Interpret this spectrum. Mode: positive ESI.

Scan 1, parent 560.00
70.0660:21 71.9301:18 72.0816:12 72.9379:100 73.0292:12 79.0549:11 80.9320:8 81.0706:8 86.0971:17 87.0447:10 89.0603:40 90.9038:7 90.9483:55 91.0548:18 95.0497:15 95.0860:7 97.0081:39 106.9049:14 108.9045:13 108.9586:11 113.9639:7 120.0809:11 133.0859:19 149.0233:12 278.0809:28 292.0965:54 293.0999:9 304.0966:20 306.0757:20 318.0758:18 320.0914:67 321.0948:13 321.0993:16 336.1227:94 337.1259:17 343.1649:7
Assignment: Likely inorganic or metal-containing ion. A better scan would help confirm this. Estimated probability 0.78. RT = 954 s

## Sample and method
Instrument: Q Exactive
Study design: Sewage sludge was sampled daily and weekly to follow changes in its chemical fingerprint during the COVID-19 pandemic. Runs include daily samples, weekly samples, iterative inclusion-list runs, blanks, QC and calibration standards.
This injection: material: sewage sludge
Dataset: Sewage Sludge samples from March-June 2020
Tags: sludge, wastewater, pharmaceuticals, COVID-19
